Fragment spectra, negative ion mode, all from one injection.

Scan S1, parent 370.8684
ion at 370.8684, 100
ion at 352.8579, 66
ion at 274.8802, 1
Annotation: Likely inorganic or metal-containing ion. tR 824 s. Energy setting: 30.

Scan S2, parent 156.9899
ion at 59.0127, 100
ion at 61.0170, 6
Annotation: Losses from the precursor: H3PO4 to 59.0127. No formula scored well. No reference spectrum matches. The spectrum may be mixed. tR 824 s. Energy setting: 30.

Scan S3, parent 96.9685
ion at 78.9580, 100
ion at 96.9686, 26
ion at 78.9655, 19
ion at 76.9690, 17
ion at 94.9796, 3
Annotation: Likely inorganic or metal-containing ion. tR 825 s. Energy setting: 30.

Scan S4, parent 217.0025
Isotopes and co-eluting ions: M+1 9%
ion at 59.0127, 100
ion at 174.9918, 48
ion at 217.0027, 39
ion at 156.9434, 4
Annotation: Losses from the precursor: C2H2O to 174.9918. Candidate ion formulas, none certain: C4H11O6P2-, score 0.40. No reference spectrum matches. tR 825 s. Energy setting: 30.

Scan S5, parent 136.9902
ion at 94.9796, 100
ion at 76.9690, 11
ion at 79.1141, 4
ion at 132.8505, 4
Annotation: Ion formula probably C3H5O4S-. tR 825 s. Energy setting: 30.
Peak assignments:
  m/z 76.9690 CHO2S- (C2H4O2 lost)
  m/z 94.9796 CH3O3S- (C2H2O lost)

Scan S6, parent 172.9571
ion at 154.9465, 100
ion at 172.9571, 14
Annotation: Likely inorganic or metal-containing ion. tR 826 s. Energy setting: 30.

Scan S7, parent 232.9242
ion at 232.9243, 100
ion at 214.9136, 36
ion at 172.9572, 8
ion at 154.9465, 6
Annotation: Likely inorganic or metal-containing ion. tR 826 s. Energy setting: 30.

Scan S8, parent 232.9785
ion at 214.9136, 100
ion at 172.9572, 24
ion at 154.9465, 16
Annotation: Likely inorganic or metal-containing ion. The spectrum may be mixed. tR 826 s. Energy setting: 30.

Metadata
Species: Mus musculus
Acquired on: Thermo Q Exactive HF-X Orbitrap
Method: HILIC negative mode
Genotype: hepatic Pptc7 knockout
Treatment: fasting 18 h
Material: Liver
Extract: acetonitrile/methanol/water 4/4/2
Data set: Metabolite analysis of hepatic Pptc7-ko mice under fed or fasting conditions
